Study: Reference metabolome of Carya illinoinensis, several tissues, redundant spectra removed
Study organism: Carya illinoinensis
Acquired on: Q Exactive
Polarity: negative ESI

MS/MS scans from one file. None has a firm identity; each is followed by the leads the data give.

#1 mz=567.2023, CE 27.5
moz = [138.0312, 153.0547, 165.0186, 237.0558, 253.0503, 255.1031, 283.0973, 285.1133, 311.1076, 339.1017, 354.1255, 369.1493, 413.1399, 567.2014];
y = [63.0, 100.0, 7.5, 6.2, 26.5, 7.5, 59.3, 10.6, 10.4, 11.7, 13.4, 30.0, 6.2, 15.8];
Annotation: Composition C34H31O8-; not identified further.

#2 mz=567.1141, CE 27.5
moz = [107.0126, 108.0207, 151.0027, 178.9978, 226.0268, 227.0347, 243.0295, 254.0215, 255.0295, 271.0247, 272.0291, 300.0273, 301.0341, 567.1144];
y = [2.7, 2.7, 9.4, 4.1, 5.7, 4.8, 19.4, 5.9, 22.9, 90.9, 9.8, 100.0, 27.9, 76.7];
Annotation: Tentatively O=C(OC1C(Oc2c(-c3ccc(O)c(O)c3)oc3cc(O)cc(O)c3c2=O)OC(CO)C(O)C1O)c1ccccc1 or a related isomer (C28H24O13, [M-H]-). Likely class: Flavonoids. Estimated probability 0.53.
Possible structures for C28H24O13 [M-H]- (probability): O=C(OCC1OC(Oc2c(-c3ccc(O)c(O)c3)oc3cc(O)cc(O)c3c2=O)C(O)C(O)C1O)c1ccccc1 30%; O=C(OC1C(Oc2c(-c3ccc(O)c(O)c3)oc3cc(O)cc(O)c3c2=O)OC(CO)C(O)C1O)c1ccccc1 11%; O=C(OC1C(CO)OC(Oc2c(-c3ccc(O)c(O)c3)oc3cc(O)cc(O)c3c2=O)C(O)C1O)c1ccccc1 (in silico) 3%; something else 56%

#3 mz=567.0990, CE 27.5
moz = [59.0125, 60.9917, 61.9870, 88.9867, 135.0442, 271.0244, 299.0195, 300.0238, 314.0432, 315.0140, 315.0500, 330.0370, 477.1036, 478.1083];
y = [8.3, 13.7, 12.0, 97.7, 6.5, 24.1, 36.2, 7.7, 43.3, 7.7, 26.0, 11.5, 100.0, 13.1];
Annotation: Tentative composition C24H23O16-. Estimated probability 0.66.

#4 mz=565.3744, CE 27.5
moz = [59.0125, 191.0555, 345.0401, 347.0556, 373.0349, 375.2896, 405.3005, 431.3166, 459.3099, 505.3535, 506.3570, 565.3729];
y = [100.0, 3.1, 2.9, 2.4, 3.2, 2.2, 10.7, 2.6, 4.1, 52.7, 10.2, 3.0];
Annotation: Composition C32H53O8-; not identified further.

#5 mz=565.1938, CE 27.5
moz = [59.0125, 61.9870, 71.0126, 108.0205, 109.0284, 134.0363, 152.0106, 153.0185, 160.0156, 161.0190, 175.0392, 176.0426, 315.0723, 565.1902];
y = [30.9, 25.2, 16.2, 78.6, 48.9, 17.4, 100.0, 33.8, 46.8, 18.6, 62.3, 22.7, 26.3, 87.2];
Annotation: Tentative composition C27H33O13-. The call may need more than this one scan.

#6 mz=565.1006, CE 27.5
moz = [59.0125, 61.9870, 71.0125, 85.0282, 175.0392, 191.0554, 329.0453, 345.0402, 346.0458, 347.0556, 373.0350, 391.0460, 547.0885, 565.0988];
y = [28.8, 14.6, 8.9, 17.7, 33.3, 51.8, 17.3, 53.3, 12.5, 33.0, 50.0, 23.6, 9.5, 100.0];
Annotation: Composition C28H21O13-; not identified further.

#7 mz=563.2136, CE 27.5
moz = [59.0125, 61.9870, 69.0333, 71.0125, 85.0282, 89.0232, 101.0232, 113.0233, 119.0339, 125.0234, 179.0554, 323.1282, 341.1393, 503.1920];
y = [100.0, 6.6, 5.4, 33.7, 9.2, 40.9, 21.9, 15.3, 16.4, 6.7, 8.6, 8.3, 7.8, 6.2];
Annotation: Tentative composition C28H35O12-. The call may need more than this one scan.

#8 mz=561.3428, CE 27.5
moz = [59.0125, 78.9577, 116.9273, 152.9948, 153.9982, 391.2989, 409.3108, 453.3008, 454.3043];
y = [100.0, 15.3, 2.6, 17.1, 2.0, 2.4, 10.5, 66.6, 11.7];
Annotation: Likely formula C32H50O8 ([M-H]-, ion C32H49O8-).
